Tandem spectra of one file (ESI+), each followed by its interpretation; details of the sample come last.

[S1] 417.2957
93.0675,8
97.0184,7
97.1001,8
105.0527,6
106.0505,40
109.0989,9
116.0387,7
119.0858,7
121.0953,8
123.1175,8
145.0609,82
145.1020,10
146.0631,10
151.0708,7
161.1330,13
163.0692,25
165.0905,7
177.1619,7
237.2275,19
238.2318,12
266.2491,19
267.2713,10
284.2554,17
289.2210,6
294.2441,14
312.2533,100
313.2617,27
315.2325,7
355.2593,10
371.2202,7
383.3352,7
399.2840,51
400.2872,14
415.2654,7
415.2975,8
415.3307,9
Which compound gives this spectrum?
Ion C21H41N2O6+, likely [M+H]+ of C21H40N2O6; structure open. This scan alone may not settle the call. Estimated probability 0.85. Elutes at 5.8 min.
Chance of each structure for C21H40N2O6 [M+H]+: CCCCCCCCCCCCCC(O)CC(=O)NCC(=O)NC(CO)C(=O)O (in silico) (13%); CC(C)CCCCCCCCCCC(O)CC(=O)NCC(=O)NC(CO)C(=O)O (in silico) (3%); other (84%)
Peak assignments: 97.1001: C7H13+; 106.0505: C3H8NO3+; 119.0858: C9H11+; 123.1175: C9H15+; 145.0609: C5H9N2O3+; 151.0708: C4H11N2O4+; 161.1330: C12H17+; 165.0905: C10H13O2+; 312.2533: C18H34NO3+; 355.2593: C19H35N2O4+ loss of C2H6O2; 399.2840: C21H39N2O5+ loss of H2O

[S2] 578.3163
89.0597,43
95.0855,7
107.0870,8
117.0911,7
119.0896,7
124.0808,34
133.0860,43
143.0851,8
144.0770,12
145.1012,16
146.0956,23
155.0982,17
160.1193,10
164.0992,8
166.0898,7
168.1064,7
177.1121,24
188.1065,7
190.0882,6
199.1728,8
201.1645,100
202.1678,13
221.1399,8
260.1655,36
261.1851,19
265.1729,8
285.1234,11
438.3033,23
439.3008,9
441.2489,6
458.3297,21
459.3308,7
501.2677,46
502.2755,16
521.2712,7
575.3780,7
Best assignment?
Best ion formula, uncertain: C27H48NO12+. This scan alone may not settle the call. Estimated probability 0.85. Elutes at 5.7 min.
Peak assignments: 89.0597: C4H9O2+; 95.0855: C7H11+; 117.0911: C6H13O2+; 143.0851: C11H11+; 145.1012: C11H13+; 188.1065: C12H14NO+; 201.1645: C15H21+; 261.1851: C17H25O2+; 441.2489: C23H37O8+; 501.2677: C25H41O10+ loss of C2H7NO2; 502.2755: C25H42O10+•

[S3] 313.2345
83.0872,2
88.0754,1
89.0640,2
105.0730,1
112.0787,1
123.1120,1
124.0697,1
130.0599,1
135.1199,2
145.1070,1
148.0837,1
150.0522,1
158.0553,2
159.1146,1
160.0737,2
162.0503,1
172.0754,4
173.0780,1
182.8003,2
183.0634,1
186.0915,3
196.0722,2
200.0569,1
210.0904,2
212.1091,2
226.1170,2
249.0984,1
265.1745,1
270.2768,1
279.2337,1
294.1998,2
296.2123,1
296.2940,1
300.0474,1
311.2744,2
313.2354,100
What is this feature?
The ion is C16H34NaO4+. This ion alone may not settle the call. Elutes at 6.0 min.

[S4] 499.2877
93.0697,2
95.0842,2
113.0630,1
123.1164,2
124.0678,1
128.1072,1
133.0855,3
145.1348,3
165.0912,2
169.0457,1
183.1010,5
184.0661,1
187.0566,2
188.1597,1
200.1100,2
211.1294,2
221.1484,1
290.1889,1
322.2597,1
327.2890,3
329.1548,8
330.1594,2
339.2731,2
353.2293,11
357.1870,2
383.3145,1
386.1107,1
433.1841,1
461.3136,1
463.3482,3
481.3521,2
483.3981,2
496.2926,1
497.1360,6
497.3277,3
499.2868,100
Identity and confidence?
Best ion formula, uncertain: C24H44NaO9+. Elutes at 5.8 min.

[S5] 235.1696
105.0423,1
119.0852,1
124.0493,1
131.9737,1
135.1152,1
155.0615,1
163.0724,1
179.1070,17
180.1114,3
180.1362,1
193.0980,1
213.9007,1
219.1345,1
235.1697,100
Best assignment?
[M+H]+ of C15H22O2; best candidate, uncertain: 3,5-Ditert-butyl-4-hydroxybenzaldehyde, CC(C)(C)c1cc(C=O)cc(C(C)(C)C)c1O. This scan alone may not settle the call. Estimated probability 0.68. Elutes at 6.0 min.
Chance of each structure for C15H22O2 [M+H]+: 3,5-Ditert-butyl-4-hydroxybenzaldehyde, CC(C)(C)c1cc(C=O)cc(C(C)(C)C)c1O (68%); 3,5-Di-tert-butylsalicylaldehyde, CC(C)(C)c1cc(C=O)c(O)c(C(C)(C)C)c1 (17%); other (15%)
Peak assignments: 179.1070: C11H15O2+ loss of C4H8; 235.1697: C15H23O2+ (precursor)

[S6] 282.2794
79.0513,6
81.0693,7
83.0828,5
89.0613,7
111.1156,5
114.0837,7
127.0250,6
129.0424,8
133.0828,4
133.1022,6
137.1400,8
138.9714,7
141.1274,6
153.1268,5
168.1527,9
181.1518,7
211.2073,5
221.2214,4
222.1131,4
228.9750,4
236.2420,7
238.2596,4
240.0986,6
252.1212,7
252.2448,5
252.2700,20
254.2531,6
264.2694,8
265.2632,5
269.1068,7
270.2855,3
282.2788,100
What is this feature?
Best ion formula, uncertain: C18H36NO+. May be an in-source fragment. Elutes at 6.0 min.

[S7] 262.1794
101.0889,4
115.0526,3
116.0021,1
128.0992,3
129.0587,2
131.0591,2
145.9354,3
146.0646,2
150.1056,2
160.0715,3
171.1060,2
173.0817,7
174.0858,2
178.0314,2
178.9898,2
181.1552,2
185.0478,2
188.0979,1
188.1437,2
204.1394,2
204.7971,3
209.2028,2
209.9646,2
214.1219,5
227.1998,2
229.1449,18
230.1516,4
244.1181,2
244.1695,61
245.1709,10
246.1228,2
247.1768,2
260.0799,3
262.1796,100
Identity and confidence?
The ion is C16H24NO2+. This scan alone may not settle the call. Estimated probability 0.94. Elutes at 5.7 min.
Peak assignments: 214.1219: C14H16NO+ loss of C2H8O; 229.1449: C15H19NO+•; 244.1695: C16H22NO+ loss of H2O; 262.1796: C16H24NO2+ (precursor)

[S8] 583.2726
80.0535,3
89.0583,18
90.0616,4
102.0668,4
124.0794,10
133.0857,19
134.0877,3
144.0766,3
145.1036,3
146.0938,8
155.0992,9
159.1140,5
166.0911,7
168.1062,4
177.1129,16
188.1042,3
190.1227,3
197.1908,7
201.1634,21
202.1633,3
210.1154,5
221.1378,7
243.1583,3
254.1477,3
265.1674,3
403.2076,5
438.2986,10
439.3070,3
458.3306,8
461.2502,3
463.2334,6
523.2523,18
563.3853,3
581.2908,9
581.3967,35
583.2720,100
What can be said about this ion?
Best ion formula, uncertain: C27H44NaO12+. This scan alone may not settle the call. Estimated probability 0.84. Elutes at 5.7 min.
Peak assignments: 197.1908: C13H25O+; 201.1634: C15H21+; 221.1378: C10H21O5+; 243.1583: C13H23O4+; 403.2076: C21H32NaO6+; 438.2986: C25H42O6+•; 461.2502: C24H38NaO7+; 463.2334: C25H35O8+; 583.2720: C27H44NaO12+ (precursor)

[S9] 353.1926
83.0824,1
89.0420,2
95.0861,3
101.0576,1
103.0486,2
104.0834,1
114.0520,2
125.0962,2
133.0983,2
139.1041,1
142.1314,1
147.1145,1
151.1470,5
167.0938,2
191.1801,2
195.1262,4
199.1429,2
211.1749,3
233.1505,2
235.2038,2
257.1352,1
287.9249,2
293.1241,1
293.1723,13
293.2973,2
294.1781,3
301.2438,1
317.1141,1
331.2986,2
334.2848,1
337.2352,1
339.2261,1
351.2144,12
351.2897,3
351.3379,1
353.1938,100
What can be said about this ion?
The ion is C17H30NaO6+. This scan alone may not settle the call. Elutes at 5.9 min.

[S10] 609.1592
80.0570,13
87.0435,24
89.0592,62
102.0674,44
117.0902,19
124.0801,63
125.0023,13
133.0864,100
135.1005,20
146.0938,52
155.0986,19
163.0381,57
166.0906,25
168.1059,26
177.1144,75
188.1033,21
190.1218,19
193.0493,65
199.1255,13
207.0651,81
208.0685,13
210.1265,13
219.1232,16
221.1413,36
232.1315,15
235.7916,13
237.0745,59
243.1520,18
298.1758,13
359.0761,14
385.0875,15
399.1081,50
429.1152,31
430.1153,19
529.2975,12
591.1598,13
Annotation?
The ion is C31H29O13+. This scan alone may not settle the call. Elutes at 5.8 min.

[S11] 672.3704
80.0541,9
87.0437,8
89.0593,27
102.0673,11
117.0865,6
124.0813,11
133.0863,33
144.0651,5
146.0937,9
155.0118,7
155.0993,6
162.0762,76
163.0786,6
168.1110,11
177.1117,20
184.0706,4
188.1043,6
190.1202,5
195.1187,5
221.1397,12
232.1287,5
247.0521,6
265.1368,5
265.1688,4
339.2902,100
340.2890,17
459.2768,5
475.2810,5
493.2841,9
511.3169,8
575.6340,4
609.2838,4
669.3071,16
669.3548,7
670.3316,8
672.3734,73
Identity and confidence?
Low-mass fragments fit 162.0762 C6H12NO4+, 144.0651 C6H10NO3+, 89.0593 C4H9O2+, 87.0437 C4H7O2+. Elutes at 5.8 min.

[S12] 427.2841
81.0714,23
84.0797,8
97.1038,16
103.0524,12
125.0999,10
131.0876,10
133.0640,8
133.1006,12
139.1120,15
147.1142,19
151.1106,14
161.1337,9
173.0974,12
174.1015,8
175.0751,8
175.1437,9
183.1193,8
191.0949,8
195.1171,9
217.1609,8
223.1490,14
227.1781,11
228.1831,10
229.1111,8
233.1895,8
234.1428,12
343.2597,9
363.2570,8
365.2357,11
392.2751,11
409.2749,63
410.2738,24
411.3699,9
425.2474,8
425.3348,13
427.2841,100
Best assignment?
Low-mass fragments fit 139.1120 C9H15O+. Elutes at 5.7 min.

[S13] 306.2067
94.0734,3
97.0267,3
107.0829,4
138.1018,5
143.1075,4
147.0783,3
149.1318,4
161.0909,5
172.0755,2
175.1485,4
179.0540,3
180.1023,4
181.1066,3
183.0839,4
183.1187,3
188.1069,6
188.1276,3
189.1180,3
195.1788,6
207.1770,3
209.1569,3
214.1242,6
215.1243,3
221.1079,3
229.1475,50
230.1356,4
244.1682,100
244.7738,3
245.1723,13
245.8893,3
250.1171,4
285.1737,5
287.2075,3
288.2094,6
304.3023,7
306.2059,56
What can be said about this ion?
Best ion formula, uncertain: C18H28NO3+. This scan alone may not settle the call. Elutes at 5.8 min.

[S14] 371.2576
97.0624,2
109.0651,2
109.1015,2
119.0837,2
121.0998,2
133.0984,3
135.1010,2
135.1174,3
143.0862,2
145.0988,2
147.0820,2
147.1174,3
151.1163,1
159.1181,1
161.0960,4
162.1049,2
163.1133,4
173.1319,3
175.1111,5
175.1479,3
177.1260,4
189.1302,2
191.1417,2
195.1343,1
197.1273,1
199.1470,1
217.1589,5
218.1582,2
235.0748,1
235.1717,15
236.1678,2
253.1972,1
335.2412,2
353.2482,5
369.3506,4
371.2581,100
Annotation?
The ion is C24H35O3+. This scan alone may not settle the call. Elutes at 6.0 min.

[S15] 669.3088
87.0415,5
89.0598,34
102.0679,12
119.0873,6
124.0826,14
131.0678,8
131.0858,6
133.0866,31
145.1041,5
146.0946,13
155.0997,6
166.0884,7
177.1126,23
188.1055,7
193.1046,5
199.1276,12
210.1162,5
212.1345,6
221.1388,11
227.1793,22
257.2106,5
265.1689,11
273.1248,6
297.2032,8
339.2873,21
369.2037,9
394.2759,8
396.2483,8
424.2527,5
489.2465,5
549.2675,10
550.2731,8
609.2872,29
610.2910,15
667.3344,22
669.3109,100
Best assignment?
Best ion formula, uncertain: C31H50NaO14+. Estimated probability 0.59. Elutes at 5.9 min.
Peak assignments: 89.0598: C4H9O2+; 131.0858: C10H11+; 221.1388: C10H21O5+; 227.1793: C17H23+; 257.2106: C15H29O3+; 297.2032: C15H30NaO4+; 339.2873: C19H40NaO3+; 369.2037: C21H30NaO4+; 489.2465: C25H38NaO8+; 550.2731: C27H43NaO10+•; 609.2872: C29H46NaO12+ loss of C2H4O2; 669.3109: C31H50NaO14+ (precursor)

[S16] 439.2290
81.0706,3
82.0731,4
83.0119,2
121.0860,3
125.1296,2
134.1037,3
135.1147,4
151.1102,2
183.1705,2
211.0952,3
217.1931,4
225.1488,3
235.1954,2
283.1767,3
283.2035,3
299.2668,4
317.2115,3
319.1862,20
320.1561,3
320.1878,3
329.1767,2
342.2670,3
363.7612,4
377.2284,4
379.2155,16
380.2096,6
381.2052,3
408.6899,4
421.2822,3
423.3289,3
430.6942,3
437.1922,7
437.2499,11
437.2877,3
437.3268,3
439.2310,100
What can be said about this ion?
Best ion formula, uncertain: C21H36NaO8+. This scan alone may not settle the call. Elutes at 5.8 min.

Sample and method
Species: Homo sapiens
Instrument: maXis impact HD
This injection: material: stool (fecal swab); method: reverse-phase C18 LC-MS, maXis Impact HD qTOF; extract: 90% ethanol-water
Dataset: American Gut Phase 1 - Metabolomics
Accession: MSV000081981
